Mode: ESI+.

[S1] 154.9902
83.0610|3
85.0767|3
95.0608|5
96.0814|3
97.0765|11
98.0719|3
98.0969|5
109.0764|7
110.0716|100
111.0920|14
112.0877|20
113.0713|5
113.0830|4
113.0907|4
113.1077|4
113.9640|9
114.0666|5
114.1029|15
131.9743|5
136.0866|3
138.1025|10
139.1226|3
Unknown. Retention 372 s.

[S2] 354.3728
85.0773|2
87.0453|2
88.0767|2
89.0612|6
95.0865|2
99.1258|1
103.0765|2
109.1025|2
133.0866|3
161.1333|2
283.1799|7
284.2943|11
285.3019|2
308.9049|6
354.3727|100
[M+H]+ of C23H47NO; probably amylamine-C18:0, CCCCCCCCCCCCCCCCCC(=O)NCCCCC or a near isomer. Retention 384 s.

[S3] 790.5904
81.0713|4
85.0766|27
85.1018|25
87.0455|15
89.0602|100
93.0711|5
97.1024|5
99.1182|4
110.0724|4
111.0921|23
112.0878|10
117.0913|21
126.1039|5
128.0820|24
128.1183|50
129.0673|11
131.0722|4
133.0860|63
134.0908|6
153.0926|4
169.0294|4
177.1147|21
Best ion formula, uncertain: C39H84NO14+. A better scan would help confirm this. Retention 371 s.
Peak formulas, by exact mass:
- 177.1147 C11H15NO+•
- 133.0860 C6H13O3+
- 117.0913 C6H13O2+
- 89.0602 C4H9O2+
- 85.1018 C6H13+

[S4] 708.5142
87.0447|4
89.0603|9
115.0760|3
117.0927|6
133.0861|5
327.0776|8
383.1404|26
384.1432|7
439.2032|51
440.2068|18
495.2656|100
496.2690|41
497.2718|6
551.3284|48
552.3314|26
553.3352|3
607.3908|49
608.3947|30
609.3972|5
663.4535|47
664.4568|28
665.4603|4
Fragments with one fitting formula: 133.0861 C6H13O3+, 89.0603 C4H9O2+. Retention 369 s.

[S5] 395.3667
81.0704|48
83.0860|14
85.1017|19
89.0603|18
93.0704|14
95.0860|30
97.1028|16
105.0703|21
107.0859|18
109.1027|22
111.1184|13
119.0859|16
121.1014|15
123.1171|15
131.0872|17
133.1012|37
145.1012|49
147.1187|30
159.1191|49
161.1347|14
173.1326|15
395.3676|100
Best ion formula, uncertain: C29H47+. Retention 380 s.

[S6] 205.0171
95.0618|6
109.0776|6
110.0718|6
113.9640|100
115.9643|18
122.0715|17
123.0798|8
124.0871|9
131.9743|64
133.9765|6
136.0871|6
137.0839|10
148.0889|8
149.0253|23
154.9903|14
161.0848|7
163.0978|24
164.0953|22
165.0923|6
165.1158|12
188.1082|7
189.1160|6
Reads as iron adduct ion (FeC7H9N4+). Retention 371 s.

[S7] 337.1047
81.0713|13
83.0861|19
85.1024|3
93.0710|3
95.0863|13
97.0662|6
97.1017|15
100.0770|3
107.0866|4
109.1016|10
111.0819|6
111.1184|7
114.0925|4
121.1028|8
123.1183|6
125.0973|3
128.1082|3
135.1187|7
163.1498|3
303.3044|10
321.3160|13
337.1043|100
Ion formula C18H18NaO5+; adduct and structure open. This ion alone may not settle the call. Retention 377 s.

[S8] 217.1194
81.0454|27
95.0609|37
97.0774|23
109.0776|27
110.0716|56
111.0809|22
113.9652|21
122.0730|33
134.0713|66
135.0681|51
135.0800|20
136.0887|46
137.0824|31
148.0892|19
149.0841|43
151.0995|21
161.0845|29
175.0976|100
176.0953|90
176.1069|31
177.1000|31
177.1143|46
Fragments with one fitting formula: 111.0809 C7H11O+, 95.0609 C5H7N2+, 81.0454 C4H5N2+. Retention 385 s.

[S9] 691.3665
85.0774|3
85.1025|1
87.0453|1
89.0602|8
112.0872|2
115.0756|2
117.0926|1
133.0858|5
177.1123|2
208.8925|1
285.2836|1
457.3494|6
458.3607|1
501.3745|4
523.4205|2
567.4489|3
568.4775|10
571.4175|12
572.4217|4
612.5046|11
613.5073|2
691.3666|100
Fragments with one fitting formula: 115.0756 C6H11O2+, 89.0602 C4H9O2+. Possible markers: 89.0602 (polyethylene glycol unit). Retention 366 s.

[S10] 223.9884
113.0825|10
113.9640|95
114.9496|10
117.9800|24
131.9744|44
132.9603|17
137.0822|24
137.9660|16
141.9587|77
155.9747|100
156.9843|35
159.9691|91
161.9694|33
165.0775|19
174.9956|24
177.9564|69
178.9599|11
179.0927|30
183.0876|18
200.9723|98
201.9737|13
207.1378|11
Likely inorganic or metal-containing ion. Retention 378 s.

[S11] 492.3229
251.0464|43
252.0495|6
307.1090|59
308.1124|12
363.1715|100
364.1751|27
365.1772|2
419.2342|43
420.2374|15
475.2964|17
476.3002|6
Tentatively bis(2,4-ditert-butylphenyl) hydrogen phosphate, CC(C)(C)c1ccc(OP(=O)(O)Oc2ccc(C(C)(C)C)cc2C(C)(C)C)c(C(C)(C)C)c1 (C28H43O4P, [M+NH4]+). Retention 387 s.
Peak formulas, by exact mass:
- 475.2964 C28H44O4P+ (loss of NH3)
- 419.2342 C24H36O4P+ (loss of C4H11N)
- 363.1715 C20H28O4P+
- 307.1090 C16H20O4P+
- 251.0464 C12H12O4P+
Possible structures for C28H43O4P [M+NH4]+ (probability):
- bis(2,4-ditert-butylphenyl) hydrogen phosphate, CC(C)(C)c1ccc(OP(=O)(O)Oc2ccc(C(C)(C)C)cc2C(C)(C)C)c(C(C)(C)C)c1 0.64
- bis(2,6-ditert-butylphenyl) hydrogen phosphate, CC(C)(C)c1cccc(C(C)(C)C)c1OP(=O)(O)Oc1c(C(C)(C)C)cccc1C(C)(C)C 0.04
- bis(3,5-ditert-butylphenyl) hydrogen phosphate, CC(C)(C)c1cc(OP(=O)(O)Oc2cc(C(C)(C)C)cc(C(C)(C)C)c2)cc(C(C)(C)C)c1 0.03
- other 0.29

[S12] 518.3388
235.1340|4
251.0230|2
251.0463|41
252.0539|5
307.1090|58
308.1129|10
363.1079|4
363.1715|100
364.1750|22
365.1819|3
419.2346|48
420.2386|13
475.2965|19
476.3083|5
Best ion formula, uncertain: C30H49NO4P+. Retention 387 s.
Peak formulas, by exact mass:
- 475.2965 C28H44O4P+ (loss of C2H5N)
- 419.2346 C24H36O4P+ (loss of C6H13N)
- 363.1715 C20H28O4P+
- 307.1090 C16H20O4P+
- 251.0463 C12H12O4P+

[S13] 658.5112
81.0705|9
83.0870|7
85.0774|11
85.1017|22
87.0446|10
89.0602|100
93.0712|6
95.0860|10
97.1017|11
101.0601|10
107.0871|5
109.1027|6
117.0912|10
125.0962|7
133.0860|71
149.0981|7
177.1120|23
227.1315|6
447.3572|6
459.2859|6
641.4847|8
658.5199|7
Tentatively C13-Alcohol-10-ethoxylate, CCCCCCCCCCCCCOCCOCCOCCOCCOCCOCCOCCOCCOCCOCCO or a related isomer (C33H68O11, [M+NH4]+). Likely class: Organooxygen compounds. Retention 367 s.
Peak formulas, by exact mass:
- 641.4847 C33H69O11+ (loss of NH3)
- 177.1120 C8H17O4+
- 133.0860 C6H13O3+
- 117.0912 C6H13O2+
- 101.0601 C5H9O2+
- 97.1017 C7H13+
- 95.0860 C7H11+
- 89.0602 C4H9O2+
- 87.0446 C4H7O2+
- 85.1017 C6H13+
- 81.0705 C6H9+
Possible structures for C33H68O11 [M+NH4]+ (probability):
- C13-Alcohol-10-ethoxylate, CCCCCCCCCCCCCOCCOCCOCCOCCOCCOCCOCCOCCOCCOCCO 0.41
- CC(C)CCCCCCCCCCOCCOCCOCCOCCOCCOCCOCCOCCOCCOCCO 0.05
- other 0.54

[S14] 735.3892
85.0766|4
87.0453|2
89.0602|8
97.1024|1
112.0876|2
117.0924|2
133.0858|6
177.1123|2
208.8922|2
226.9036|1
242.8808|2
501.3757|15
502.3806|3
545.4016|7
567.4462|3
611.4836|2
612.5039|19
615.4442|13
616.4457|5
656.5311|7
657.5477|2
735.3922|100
Fragments with one fitting formula: 89.0602 C4H9O2+, 85.0766 C4H9N2+. Possible markers: 89.0602 (polyethylene glycol unit). Retention 366 s.

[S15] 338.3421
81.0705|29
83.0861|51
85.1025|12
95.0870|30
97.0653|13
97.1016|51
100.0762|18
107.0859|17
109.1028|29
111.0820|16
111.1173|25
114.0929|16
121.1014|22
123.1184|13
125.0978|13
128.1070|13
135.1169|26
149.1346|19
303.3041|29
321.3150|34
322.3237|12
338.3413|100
C22H44NO+; most likely C22H43NO as [M+H]+. No structure assigned. Likely class: Fatty Acyls. Retention 373 s.
Peak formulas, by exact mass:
- 338.3413 C22H44NO+ (precursor)
- 321.3150 C22H41O+ (loss of NH3)
- 303.3041 C22H39+ (loss of H2O + NH3)
- 135.1169 C10H15+
- 128.1070 C7H14NO+
- 111.1173 C8H15+
- 107.0859 C8H11+
- 100.0762 C5H10NO+
- 97.1016 C7H13+
- 97.0653 C6H9O+
- 83.0861 C6H11+
- 81.0705 C6H9+

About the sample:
Listed for the study as a whole: Homo sapiens, environmental samples
Instrument: Orbitrap (Q-Exactive)
Study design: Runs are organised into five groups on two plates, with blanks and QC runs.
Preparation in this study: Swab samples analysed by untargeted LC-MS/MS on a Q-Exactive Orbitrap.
Sample: material: swab
